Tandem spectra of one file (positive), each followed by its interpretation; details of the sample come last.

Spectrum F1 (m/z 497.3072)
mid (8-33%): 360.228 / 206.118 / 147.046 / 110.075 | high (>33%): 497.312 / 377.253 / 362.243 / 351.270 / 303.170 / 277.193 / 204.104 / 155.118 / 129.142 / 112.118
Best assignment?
No confident formula. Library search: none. Elutes at 3.0 min.

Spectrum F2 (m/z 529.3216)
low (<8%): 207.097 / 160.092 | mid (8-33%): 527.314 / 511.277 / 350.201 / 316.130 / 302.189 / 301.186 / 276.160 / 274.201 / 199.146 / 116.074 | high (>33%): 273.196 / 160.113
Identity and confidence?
Low-mass fragments fit 160.113 C11H14N+. No confident formula. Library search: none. Elutes at 5.5 min.

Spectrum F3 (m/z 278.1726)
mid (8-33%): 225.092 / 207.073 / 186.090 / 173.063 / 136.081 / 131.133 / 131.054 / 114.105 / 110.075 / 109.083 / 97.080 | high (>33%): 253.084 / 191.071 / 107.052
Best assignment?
Ion C16H24NO3+, likely [M+H]+ of C16H23NO3; structure open. Much of the strong signal is not assigned to this ion. Elutes at 3.3 min.

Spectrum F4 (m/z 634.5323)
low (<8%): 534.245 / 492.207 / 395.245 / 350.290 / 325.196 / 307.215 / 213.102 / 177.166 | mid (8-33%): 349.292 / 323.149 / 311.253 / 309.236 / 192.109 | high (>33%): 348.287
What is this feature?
Ranked ion formulas (unconfirmed): C34H72N3O7+ 0.08. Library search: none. Elutes at 7.9 min.

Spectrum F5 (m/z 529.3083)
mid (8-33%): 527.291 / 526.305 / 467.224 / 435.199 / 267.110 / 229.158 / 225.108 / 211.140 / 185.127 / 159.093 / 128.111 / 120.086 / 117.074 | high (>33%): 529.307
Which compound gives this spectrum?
No confident formula. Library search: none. Elutes at 5.1 min.

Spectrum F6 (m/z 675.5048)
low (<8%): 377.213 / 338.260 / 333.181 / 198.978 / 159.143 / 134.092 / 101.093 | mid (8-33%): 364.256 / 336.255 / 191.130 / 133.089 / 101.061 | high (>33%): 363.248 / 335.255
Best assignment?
Tentative composition C36H72N2O7P+. Elutes at 8.6 min.

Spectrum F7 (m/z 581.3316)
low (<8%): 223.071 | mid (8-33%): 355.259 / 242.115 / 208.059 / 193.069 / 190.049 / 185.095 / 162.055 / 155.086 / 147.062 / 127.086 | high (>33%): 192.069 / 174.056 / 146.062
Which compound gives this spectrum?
Low-mass fragments fit 155.086 C12H11+. No confident formula. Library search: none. Elutes at 6.1 min.

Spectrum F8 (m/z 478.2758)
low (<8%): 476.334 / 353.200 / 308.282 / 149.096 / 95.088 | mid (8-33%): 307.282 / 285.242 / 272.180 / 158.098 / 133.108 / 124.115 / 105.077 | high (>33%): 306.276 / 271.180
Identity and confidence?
Low-mass fragments fit 158.098 C11H12N+. No confident formula. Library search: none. Elutes at 6.1 min.

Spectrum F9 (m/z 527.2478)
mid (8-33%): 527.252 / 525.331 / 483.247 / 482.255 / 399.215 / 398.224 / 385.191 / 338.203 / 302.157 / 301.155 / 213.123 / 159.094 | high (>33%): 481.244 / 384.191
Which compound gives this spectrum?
Mass differences fit CH2O2 to 481.244. Ranked ion formulas (unconfirmed): C27H35N4O7+ 0.16. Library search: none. Elutes at 4.2 min.

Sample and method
Source: Mus musculus
Instrument: maXis 4G
Study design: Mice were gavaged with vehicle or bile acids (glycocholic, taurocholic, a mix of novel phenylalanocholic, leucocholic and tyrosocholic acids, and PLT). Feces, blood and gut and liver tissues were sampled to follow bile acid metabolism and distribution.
Time: time point 3
Extract: methanol-water (7:3)
Material: feces
Treatment: glycocholic acid gavage
Data set: Bile acids gavage experiment
MassIVE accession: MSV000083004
